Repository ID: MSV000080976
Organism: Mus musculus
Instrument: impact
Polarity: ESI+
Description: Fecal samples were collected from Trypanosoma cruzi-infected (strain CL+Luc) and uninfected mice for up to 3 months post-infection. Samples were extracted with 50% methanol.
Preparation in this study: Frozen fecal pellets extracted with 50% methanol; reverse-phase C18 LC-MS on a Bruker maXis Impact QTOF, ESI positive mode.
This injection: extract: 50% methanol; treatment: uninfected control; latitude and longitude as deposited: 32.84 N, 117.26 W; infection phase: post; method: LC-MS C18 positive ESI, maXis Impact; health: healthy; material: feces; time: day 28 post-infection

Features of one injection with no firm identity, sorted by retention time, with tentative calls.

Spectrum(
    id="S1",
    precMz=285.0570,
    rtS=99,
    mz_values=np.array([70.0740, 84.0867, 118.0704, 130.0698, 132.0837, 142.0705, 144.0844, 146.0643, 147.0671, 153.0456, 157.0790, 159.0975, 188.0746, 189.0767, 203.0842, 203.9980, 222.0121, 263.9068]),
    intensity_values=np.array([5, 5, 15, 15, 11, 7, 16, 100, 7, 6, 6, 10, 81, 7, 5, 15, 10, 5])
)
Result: Composition C11H13N2O5S+; not identified further.

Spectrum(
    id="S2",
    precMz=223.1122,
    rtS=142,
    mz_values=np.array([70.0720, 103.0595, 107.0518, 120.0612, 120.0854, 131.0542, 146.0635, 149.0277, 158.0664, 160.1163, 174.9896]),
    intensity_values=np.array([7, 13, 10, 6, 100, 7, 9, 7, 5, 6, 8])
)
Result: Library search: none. Ranked ion formulas (unconfirmed): C8H19N2O3S+ 0.51. The first would be C8H18N2O3S as [M+H]+. Under C8H19N2O3S+: assigned ions: 149.0277 C5H9O3S+, 146.0635 C6H12NOS+, 131.0542 C6H11OS+, 120.0854 C5H14NS+, 107.0518 C4H11OS+, 103.0595 C5H11S+.

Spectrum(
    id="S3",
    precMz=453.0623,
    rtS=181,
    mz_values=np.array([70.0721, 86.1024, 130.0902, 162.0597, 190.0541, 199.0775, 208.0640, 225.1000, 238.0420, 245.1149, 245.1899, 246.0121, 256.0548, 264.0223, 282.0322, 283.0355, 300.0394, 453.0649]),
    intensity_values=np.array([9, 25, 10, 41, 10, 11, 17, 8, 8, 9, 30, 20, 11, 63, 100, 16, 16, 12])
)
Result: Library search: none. Ranked ion formulas (unconfirmed): C18H17N2O10S+ 0.13.

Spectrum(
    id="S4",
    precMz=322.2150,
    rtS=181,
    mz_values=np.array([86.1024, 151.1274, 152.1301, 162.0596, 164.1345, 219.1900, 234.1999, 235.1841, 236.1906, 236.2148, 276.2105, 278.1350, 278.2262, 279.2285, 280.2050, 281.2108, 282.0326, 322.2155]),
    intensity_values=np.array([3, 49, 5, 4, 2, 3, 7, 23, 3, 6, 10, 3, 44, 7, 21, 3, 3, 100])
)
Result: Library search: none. No confident formula. Mass differences fit C2H2O to 280.2050, CO2 to 278.2262, CH2O2 to 276.2105, C3H2O3 to 236.2148.

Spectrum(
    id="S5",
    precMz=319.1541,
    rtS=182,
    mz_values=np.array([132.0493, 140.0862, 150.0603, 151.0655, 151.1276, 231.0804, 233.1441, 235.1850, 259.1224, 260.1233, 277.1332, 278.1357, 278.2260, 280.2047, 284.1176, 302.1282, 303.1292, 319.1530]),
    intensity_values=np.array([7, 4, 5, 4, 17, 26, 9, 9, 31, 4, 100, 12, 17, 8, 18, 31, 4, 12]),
    label=["", "", "", "", "", "", "", "", "C13H15N4O2+ (CH4N2O lost)", "", "C13H17N4O3+ (CH2N2 lost)", "", "", "", "C14H14N5O2+ (H2O + NH3 lost)", "C14H16N5O3+ (NH3 lost)", "", "C14H19N6O3+ precursor"]
)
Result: Ion formula probably C14H19N6O3+. A better scan would help confirm this.

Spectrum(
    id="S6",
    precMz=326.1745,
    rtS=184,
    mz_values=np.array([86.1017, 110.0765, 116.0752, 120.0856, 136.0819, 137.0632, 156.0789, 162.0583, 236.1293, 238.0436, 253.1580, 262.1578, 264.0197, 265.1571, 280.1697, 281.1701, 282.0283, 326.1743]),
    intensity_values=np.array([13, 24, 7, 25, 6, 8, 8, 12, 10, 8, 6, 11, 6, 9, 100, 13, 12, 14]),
    label=["", "", "", "", "", "", "", "", "C13H18NO3+ (C2H6N2O2 lost)", "", "C13H21N2O3+ (C2H3NO2 lost)", "C14H20N3O2+ (CH2O2 + H2O lost)", "", "C14H21N2O3+ (CH3NO2 lost)", "C14H22N3O3+ (CH2O2 lost)", "", "", "C15H24N3O5+ precursor"]
)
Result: Ion formula probably C15H24N3O5+. A better scan would help confirm this.
Structure candidates for C15H23N3O5 [M+H]+, most likely first: O=C(O)CCCCCCCC(=O)NC(Cc1cnc[nH]1)C(=O)O (in silico), p=0.13 | something else, p=0.87

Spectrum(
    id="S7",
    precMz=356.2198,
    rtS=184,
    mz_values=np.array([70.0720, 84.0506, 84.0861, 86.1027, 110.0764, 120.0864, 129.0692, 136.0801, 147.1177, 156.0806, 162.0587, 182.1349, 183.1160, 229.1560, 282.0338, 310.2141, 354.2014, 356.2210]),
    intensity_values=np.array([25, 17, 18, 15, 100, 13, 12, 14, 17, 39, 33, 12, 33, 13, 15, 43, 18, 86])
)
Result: Ion formula probably C17H30N3O5+. A better scan would help confirm this.

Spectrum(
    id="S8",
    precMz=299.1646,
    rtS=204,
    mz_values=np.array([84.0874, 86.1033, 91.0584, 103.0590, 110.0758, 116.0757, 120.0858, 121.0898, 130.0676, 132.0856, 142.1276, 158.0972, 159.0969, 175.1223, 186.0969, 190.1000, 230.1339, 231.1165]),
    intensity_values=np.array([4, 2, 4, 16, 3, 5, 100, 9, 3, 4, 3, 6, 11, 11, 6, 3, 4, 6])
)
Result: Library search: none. Ranked ion formulas (unconfirmed): C11H27N2O5S+ 0.10.

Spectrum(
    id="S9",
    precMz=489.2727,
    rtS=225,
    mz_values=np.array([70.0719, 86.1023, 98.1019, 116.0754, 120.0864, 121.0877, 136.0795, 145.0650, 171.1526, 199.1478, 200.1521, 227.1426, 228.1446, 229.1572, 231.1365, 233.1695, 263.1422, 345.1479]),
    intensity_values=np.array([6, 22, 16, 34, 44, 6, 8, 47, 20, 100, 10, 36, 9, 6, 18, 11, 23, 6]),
    label=["", "", "", "", "", "", "", "C10H9O+", "", "C15H19+", "", "", "", "C11H21N2O3+", "C10H19N2O4+", "", "", ""]
)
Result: Ion formula probably C25H37N4O6+.

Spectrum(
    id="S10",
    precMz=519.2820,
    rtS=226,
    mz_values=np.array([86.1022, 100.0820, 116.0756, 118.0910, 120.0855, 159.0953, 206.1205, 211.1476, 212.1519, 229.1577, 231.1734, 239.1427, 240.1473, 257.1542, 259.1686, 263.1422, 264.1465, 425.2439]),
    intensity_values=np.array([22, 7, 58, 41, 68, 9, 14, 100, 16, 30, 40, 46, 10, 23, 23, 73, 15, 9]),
    label=["", "", "", "", "", "", "C12H16NO2+", "C16H19+", "", "C11H21N2O3+", "C11H23N2O3+", "", "", "C17H21O2+", "", "", "", ""]
)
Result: C26H39N4O7+; most likely C26H38N4O7 as [M+H]+. No structure assigned. Class: Carboxylic acids and derivatives.

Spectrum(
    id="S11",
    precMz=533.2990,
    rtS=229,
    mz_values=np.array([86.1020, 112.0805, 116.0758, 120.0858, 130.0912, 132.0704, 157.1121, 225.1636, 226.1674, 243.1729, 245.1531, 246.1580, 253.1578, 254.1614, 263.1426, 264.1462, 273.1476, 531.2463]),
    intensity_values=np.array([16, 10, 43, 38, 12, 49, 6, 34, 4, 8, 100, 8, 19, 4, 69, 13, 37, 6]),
    label=["", "", "", "", "", "", "", "C17H21+", "", "C12H23N2O3+", "", "", "C13H21N2O3+", "", "", "", "C12H21N2O5+", ""]
)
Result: Ion formula probably C27H41N4O7+.

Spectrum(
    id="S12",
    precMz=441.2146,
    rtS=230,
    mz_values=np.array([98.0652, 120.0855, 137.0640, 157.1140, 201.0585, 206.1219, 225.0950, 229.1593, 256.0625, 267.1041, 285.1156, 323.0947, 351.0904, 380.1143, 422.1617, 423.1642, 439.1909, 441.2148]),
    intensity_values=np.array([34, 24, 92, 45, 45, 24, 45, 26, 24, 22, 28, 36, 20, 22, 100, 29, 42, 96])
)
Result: Ion formula probably C21H30N4NaO5+. This ion alone may not settle the call.

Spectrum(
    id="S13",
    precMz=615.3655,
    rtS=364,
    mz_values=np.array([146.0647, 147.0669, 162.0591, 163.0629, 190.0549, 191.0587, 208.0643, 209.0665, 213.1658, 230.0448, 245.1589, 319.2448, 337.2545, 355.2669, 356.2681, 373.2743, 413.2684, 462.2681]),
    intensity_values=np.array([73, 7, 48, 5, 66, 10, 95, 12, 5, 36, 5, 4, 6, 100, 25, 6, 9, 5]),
    label=["", "", "", "", "", "", "", "", "C16H21+", "C12H8NO4+", "", "C24H31+", "C24H33O+", "C24H35O2+", "", "", "", ""]
)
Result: Ion formula probably C34H51N2O8+. Class: Steroids and steroid derivatives.

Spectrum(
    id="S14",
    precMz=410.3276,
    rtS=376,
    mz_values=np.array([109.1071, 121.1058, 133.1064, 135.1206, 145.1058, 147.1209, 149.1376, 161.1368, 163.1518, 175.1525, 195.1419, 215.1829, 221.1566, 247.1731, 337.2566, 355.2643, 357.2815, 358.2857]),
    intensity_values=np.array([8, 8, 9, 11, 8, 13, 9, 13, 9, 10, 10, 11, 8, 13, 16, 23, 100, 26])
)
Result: [M+NH4]+ of C24H40O4; a weak lead is ChenoDeoxyCholic acid, CC(CCC(=O)O)C1CCC2C3C(O)CC4CC(O)CCC4(C)C3CCC12C or something close to it.

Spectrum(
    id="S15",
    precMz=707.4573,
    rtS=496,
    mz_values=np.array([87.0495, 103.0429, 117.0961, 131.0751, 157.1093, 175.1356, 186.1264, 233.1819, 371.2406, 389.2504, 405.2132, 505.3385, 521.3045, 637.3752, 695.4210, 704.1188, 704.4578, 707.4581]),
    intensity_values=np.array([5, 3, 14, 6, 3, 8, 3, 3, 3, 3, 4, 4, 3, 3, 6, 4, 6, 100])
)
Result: Ion formula probably C34H68NaO13+. A better scan would help confirm this.
